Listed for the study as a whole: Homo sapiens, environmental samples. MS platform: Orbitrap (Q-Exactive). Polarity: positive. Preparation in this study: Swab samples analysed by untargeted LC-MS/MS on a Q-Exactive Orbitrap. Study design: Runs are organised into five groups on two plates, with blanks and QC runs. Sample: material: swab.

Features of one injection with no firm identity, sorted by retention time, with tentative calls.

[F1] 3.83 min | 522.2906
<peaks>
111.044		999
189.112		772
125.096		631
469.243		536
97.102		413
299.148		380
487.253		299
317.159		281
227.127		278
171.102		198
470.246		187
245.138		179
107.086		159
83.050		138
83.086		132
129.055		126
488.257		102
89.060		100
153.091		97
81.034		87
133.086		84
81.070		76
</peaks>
C24H44NO11+; most likely C24H40O11 as [M+NH4]+. No structure assigned. (p = 0.78).
Peak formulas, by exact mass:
81.034 C5H5O+
81.070 C6H9+
83.050 C5H7O+
83.086 C6H11+
89.060 C4H9O2+
97.102 C7H13+
107.086 C8H11+
111.044 C6H7O2+
125.096 C8H13O+
129.055 C6H9O3+
153.091 C9H13O2+
171.102 C9H15O3+
189.112 C9H17O4+
227.127 C12H19O4+
245.138 C12H21O5+
299.148 C15H23O6+
317.159 C15H25O7+
469.243 C24H37O9+ (2 H2O + NH3 lost)
487.253 C24H39O10+ (H2O + NH3 lost)

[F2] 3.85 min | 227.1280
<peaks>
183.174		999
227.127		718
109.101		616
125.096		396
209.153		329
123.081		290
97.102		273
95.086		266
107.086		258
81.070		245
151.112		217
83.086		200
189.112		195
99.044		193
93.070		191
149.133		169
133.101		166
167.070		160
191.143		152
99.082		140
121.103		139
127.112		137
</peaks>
The ion is C12H19O4+. (p = 1.00).
Peak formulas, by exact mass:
81.070 C6H9+
83.086 C6H11+
93.070 C7H9+
95.086 C7H11+
97.102 C7H13+
99.044 C5H7O2+
107.086 C8H11+
109.101 C8H13+
123.081 C8H11O+
125.096 C8H13O+
127.112 C8H15O+
149.133 C11H17+ (CH2O4 lost)
151.112 C10H15O+ (C2H4O3 lost)
167.070 C9H11O3+ (C3H8O lost)
189.112 C9H17O4+ (C3H2 lost)
227.127 C12H19O4+ precursor

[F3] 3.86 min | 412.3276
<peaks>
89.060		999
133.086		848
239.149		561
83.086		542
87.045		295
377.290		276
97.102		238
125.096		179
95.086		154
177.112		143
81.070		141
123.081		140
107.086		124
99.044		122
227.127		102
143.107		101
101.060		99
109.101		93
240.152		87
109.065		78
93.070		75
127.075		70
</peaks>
Low-mass fragments fit 127.075 C7H11O2+, 125.096 C8H13O+, 123.081 C8H11O+, 109.101 C8H13+, 109.065 C7H9O+, 107.086 C8H11+, 101.060 C5H9O2+, 99.044 C5H7O2+, 97.102 C7H13+, 95.086 C7H11+, 93.070 C7H9+, 89.060 C4H9O2+, 87.045 C4H7O2+, 83.086 C6H11+, 81.070 C6H9+. Commonly read as 89.060 (polyethylene glycol unit), though other structures fit.

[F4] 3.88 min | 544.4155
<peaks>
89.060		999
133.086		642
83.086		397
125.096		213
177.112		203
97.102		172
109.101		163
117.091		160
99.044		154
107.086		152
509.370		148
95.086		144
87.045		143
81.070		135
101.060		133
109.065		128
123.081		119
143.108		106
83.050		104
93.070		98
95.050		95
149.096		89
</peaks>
Low-mass fragments fit 149.096 C10H13O+, 125.096 C8H13O+, 123.081 C8H11O+, 117.091 C6H13O2+, 109.101 C8H13+, 109.065 C7H9O+, 107.086 C8H11+, 101.060 C5H9O2+, 99.044 C5H7O2+, 97.102 C7H13+, 95.086 C7H11+, 95.050 C6H7O+, 93.070 C7H9+, 89.060 C4H9O2+, 87.045 C4H7O2+, 83.086 C6H11+, 83.050 C5H7O+, 81.070 C6H9+. Commonly read as 89.060 (polyethylene glycol unit), though other structures fit.

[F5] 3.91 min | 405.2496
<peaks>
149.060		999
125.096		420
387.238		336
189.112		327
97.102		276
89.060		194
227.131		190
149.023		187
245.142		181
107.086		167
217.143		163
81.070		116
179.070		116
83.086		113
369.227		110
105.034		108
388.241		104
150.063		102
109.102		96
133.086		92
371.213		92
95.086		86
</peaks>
Best ion formula, uncertain: C20H37O8+.
Peak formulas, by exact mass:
81.070 C6H9+
83.086 C6H11+
89.060 C4H9O2+
95.086 C7H11+
97.102 C7H13+
105.034 C7H5O+
107.086 C8H11+
109.102 C8H13+
125.096 C8H13O+
149.023 C8H5O3+
149.060 C9H9O2+
179.070 C10H11O3+
189.112 C9H17O4+
217.143 C11H21O4+
369.227 C20H33O6+ (2 H2O lost)
387.238 C20H35O7+ (H2O lost)

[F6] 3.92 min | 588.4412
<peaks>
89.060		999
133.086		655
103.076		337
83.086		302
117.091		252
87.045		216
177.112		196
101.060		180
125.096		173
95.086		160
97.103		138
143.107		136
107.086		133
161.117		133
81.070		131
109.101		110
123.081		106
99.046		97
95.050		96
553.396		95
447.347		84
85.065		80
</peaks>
Low-mass fragments fit 161.117 C8H17O3+, 143.107 C8H15O2+, 125.096 C8H13O+, 123.081 C8H11O+, 117.091 C6H13O2+, 109.101 C8H13+, 107.086 C8H11+, 103.076 C5H11O2+, 101.060 C5H9O2+, 95.086 C7H11+, 95.050 C6H7O+, 89.060 C4H9O2+, 87.045 C4H7O2+, 85.065 C5H9O+, 83.086 C6H11+, 81.070 C6H9+. Commonly read as 89.060 (polyethylene glycol unit), though other structures fit.

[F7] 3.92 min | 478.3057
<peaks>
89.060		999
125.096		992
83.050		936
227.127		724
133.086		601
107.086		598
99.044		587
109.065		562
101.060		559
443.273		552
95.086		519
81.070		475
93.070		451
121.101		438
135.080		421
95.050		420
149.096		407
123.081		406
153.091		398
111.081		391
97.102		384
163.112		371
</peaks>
Low-mass fragments fit 163.112 C11H15O+, 149.096 C10H13O+, 135.080 C9H11O+, 125.096 C8H13O+, 123.081 C8H11O+, 121.101 C9H13+, 111.081 C7H11O+, 109.065 C7H9O+, 107.086 C8H11+, 101.060 C5H9O2+, 99.044 C5H7O2+, 97.102 C7H13+, 95.086 C7H11+, 95.050 C6H7O+, 93.070 C7H9+, 89.060 C4H9O2+, 83.050 C5H7O+, 81.070 C6H9+. Commonly read as 89.060 (polyethylene glycol unit), though other structures fit.

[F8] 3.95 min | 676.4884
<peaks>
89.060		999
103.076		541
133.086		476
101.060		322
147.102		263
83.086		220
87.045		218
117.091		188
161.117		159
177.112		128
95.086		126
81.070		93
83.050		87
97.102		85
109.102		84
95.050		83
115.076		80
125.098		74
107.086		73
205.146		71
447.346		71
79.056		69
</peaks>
C32H70NO13+; most likely C32H66O13 as [M+NH4]+. No structure assigned. (p = 0.75).
Peak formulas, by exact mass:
81.070 C6H9+
83.086 C6H11+
87.045 C4H7O2+
89.060 C4H9O2+
95.050 C6H7O+
95.086 C7H11+
97.102 C7H13+
101.060 C5H9O2+
103.076 C5H11O2+
107.086 C8H11+
109.102 C8H13+
115.076 C6H11O2+
117.091 C6H13O2+
147.102 C7H15O3+
161.117 C8H17O3+
177.112 C8H17O4+

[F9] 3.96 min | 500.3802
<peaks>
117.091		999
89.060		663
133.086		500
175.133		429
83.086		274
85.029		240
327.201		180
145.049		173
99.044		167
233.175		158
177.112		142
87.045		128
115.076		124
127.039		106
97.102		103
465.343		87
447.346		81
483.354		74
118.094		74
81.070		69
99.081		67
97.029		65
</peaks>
C24H54NO9+; most likely C24H50O9 as [M+NH4]+. No structure assigned. (p = 0.78).
Possible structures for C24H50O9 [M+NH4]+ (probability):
PPG (8), CC(O)COC(C)COC(C)COC(C)COC(C)COC(C)COC(C)COC(C)CO 10%
none of these 90%
Peak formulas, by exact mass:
81.070 C6H9+
83.086 C6H11+
85.029 C4H5O2+
87.045 C4H7O2+
89.060 C4H9O2+
97.029 C5H5O2+
97.102 C7H13+
99.044 C5H7O2+
99.081 C6H11O+
115.076 C6H11O2+
117.091 C6H13O2+
127.039 C6H7O3+
145.049 C6H9O4+
175.133 C9H19O3+
177.112 C8H17O4+
233.175 C12H25O4+
327.201 C14H31O8+
465.343 C24H49O8+ (H2O + NH3 lost)
483.354 C24H51O9+ (NH3 lost)

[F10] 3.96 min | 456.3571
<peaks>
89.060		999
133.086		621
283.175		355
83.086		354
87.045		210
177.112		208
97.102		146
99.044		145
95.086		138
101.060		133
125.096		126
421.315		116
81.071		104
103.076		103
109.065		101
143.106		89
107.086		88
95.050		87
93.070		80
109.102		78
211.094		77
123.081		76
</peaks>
Low-mass fragments fit 125.096 C8H13O+, 123.081 C8H11O+, 109.102 C8H13+, 109.065 C7H9O+, 107.086 C8H11+, 103.076 C5H11O2+, 101.060 C5H9O2+, 99.044 C5H7O2+, 97.102 C7H13+, 95.086 C7H11+, 95.050 C6H7O+, 93.070 C7H9+, 89.060 C4H9O2+, 87.045 C4H7O2+, 83.086 C6H11+, 81.071 C6H9+. Commonly read as 89.060 (polyethylene glycol unit), though other structures fit.

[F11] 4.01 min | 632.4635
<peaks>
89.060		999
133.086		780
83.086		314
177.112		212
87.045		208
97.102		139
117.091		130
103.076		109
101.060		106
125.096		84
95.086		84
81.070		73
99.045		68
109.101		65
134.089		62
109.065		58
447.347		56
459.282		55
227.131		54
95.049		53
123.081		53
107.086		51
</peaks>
Low-mass fragments fit 125.096 C8H13O+, 123.081 C8H11O+, 117.091 C6H13O2+, 109.101 C8H13+, 109.065 C7H9O+, 107.086 C8H11+, 103.076 C5H11O2+, 101.060 C5H9O2+, 99.045 C5H7O2+, 97.102 C7H13+, 95.086 C7H11+, 95.049 C6H7O+, 89.060 C4H9O2+, 87.045 C4H7O2+, 83.086 C6H11+, 81.070 C6H9+. Commonly read as 89.060 (polyethylene glycol unit), though other structures fit. Ranked ion formulas (unconfirmed): C34H67NO7P+ (94% of fragment height).

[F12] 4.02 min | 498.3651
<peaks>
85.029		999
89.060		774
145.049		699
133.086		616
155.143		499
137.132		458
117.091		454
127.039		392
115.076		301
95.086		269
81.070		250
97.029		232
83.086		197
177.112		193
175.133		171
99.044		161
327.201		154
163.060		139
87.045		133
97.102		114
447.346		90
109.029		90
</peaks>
Best ion formula, uncertain: C24H52NO9+. This scan alone may not settle the call. (p = 0.73).
Peak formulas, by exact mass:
81.070 C6H9+
83.086 C6H11+
85.029 C4H5O2+
87.045 C4H7O2+
89.060 C4H9O2+
95.086 C7H11+
97.029 C5H5O2+
97.102 C7H13+
99.044 C5H7O2+
109.029 C6H5O2+
115.076 C6H11O2+
117.091 C6H13O2+
127.039 C6H7O3+
137.132 C10H17+
145.049 C6H9O4+
155.143 C10H19O+
163.060 C6H11O5+
175.133 C9H19O3+
177.112 C8H17O4+
327.201 C14H31O8+

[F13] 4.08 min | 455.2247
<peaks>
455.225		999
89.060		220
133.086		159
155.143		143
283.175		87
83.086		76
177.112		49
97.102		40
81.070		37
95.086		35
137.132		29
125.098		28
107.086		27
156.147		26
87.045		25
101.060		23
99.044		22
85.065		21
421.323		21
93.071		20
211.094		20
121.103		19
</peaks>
Best ion formula, uncertain: C21H36NaO9+.
Peak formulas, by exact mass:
81.070 C6H9+
83.086 C6H11+
85.065 C5H9O+
87.045 C4H7O2+
89.060 C4H9O2+
95.086 C7H11+
97.102 C7H13+
99.044 C5H7O2+
101.060 C5H9O2+
107.086 C8H11+
137.132 C10H17+
155.143 C10H19O+
177.112 C8H17O4+
211.094 C9H16NaO4+
283.175 C12H27O7+
455.225 C21H36NaO9+ precursor

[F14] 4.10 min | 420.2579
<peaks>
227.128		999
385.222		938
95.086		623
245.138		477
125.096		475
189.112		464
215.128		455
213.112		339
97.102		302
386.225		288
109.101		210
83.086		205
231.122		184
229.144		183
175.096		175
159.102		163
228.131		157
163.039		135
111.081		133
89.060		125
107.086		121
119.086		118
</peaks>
Best ion formula, uncertain: C20H38NO8+.
Peak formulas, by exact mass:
83.086 C6H11+
89.060 C4H9O2+
95.086 C7H11+
97.102 C7H13+
107.086 C8H11+
109.101 C8H13+
111.081 C7H11O+
119.086 C9H11+
125.096 C8H13O+
159.102 C8H15O3+
163.039 C9H7O3+
175.096 C8H15O4+
189.112 C9H17O4+
213.112 C11H17O4+
215.128 C11H19O4+
227.128 C12H19O4+
229.144 C12H21O4+
231.122 C11H19O5+
245.138 C12H21O5+
385.222 C20H33O7+ (H2O + NH3 lost)

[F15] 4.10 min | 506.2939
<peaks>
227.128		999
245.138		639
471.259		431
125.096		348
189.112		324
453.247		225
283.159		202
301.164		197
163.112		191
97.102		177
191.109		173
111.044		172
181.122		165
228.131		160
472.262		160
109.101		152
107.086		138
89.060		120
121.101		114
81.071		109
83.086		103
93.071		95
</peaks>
Best ion formula, uncertain: C24H44NO10+. (p = 0.88).
Peak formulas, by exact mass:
81.071 C6H9+
83.086 C6H11+
89.060 C4H9O2+
97.102 C7H13+
107.086 C8H11+
109.101 C8H13+
111.044 C6H7O2+
121.101 C9H13+
125.096 C8H13O+
163.112 C11H15O+
181.122 C11H17O2+
189.112 C9H17O4+
227.128 C12H19O4+
245.138 C12H21O5+
301.164 C15H25O6+
453.247 C24H37O8+ (2 H2O + NH3 lost)
471.259 C24H39O9+ (H2O + NH3 lost)

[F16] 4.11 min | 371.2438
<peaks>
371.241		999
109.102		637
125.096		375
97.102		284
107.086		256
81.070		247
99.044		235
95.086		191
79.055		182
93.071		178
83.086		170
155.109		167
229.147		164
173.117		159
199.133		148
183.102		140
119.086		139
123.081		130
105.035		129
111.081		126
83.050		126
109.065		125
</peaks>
Best ion formula, uncertain: C20H35O6+. This scan alone may not settle the call. (p = 0.74).
Peak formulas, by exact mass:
79.055 C6H7+
81.070 C6H9+
83.050 C5H7O+
83.086 C6H11+
95.086 C7H11+
97.102 C7H13+
99.044 C5H7O2+
107.086 C8H11+
109.065 C7H9O+
109.102 C8H13+
111.081 C7H11O+
119.086 C9H11+
123.081 C8H11O+
125.096 C8H13O+
173.117 C9H17O3+
183.102 C10H15O3+
199.133 C11H19O3+
371.241 C20H35O6+ precursor

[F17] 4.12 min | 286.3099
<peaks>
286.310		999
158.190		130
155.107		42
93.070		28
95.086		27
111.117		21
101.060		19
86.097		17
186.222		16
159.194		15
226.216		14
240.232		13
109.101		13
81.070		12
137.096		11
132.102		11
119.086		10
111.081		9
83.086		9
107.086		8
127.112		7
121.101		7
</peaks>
Best ion formula, uncertain: C18H40NO+. (p = 0.81).
Peak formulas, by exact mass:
81.070 C6H9+
83.086 C6H11+
86.097 C5H12N+
95.086 C7H11+
109.101 C8H13+
111.117 C8H15+
127.112 C8H15O+
158.190 C10H24N+
186.222 C12H28N+
286.310 C18H40NO+ precursor

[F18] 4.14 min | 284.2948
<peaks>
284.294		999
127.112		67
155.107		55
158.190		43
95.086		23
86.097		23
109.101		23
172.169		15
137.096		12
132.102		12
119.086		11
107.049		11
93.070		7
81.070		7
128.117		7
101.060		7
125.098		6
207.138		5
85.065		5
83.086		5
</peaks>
Best ion formula, uncertain: C18H38NO+. (p = 0.72).
Peak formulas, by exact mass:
81.070 C6H9+
83.086 C6H11+
85.065 C5H9O+
86.097 C5H12N+
93.070 C7H9+
95.086 C7H11+
109.101 C8H13+
127.112 C8H15O+
158.190 C10H24N+
172.169 C10H22NO+
284.294 C18H38NO+ precursor

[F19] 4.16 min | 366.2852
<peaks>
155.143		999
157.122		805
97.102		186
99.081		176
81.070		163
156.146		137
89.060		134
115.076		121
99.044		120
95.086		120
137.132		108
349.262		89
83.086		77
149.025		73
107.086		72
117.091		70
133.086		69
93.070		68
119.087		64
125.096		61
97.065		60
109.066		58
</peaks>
C18H40NO6+; most likely C18H36O6 as [M+NH4]+. No structure assigned. This scan alone may not settle the call. (p = 0.89).
Possible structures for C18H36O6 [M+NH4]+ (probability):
C=CCOCC(C)OCC(C)OCC(C)OCC(C)OCC(C)O 16%
CC1COC(C)COC(C)COC(C)COC(C)COC(C)CO1 10%
1,5,9,13,17,21-hexaoxacyclotetracosane, C1COCCCOCCCOCCCOCCCOCCCOC1 7%
C=CCOC(C)COC(C)COC(C)COC(C)COC(C)CO 4%
none of these 63%
Peak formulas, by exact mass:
81.070 C6H9+
83.086 C6H11+
89.060 C4H9O2+
93.070 C7H9+
95.086 C7H11+
97.065 C6H9O+
97.102 C7H13+
99.044 C5H7O2+
99.081 C6H11O+
107.086 C8H11+
115.076 C6H11O2+
117.091 C6H13O2+
125.096 C8H13O+
137.132 C10H17+
155.143 C10H19O+
157.122 C9H17O2+

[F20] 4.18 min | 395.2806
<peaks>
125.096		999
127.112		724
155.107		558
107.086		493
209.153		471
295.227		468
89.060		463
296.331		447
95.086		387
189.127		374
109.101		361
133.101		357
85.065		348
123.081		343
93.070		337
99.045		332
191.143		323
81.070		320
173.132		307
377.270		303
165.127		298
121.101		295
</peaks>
Neutral losses: H2O to 377.270. Ranked ion formulas (unconfirmed): C23H39O5+ (95% of fragment height). If C23H39O5+: fragment formulas: 377.270 C23H37O4+, 295.227 C18H31O3+, 209.153 C13H21O2+, 191.143 C13H19O+, 189.127 C13H17O+, 173.132 C13H17+, 165.127 C11H17O+, 155.107 C9H15O2+, 127.112 C8H15O+, 125.096 C8H13O+, 123.081 C8H11O+, 121.101 C9H13+, 109.101 C8H13+, 107.086 C8H11+, 99.045 C5H7O2+, 95.086 C7H11+, 93.070 C7H9+, 85.065 C5H9O+, 81.070 C6H9+. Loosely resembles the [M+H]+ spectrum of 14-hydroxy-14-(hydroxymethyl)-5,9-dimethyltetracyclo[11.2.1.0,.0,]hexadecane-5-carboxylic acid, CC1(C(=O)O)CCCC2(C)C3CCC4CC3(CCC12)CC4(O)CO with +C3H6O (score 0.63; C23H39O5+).

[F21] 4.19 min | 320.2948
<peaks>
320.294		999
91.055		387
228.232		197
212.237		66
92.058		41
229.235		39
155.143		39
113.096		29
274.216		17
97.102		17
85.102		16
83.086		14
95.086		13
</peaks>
C21H38NO+; most likely C21H38NO as [M]+. No structure assigned. (p = 0.90).
Possible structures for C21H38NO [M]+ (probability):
benzyl-(12-hydroxydodecyl)-dimethylazanium, C[N+](C)(CCCCCCCCCCCCO)Cc1ccccc1 48%
benzyl-(2-hydroxydodecyl)-dimethylazanium, CCCCCCCCCCC(O)C[N+](C)(C)Cc1ccccc1 12%
benzyl-(11-hydroxydodecyl)-dimethylazanium, CC(O)CCCCCCCCCC[N+](C)(C)Cc1ccccc1 10%
none of these 30%
Peak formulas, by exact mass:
85.102 C6H13+
91.055 C7H7+
97.102 C7H13+
113.096 C7H13O+
155.143 C10H19O+
212.237 C14H30N+
228.232 C14H30NO+ (C7H8 lost)
320.294 C21H38NO+ precursor

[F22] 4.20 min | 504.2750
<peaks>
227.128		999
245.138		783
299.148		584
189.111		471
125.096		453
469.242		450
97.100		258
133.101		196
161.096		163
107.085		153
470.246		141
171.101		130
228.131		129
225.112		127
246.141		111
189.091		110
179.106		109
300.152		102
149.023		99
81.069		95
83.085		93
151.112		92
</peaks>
Low-mass fragments fit 151.112 C10H15O+, 125.096 C8H13O+.
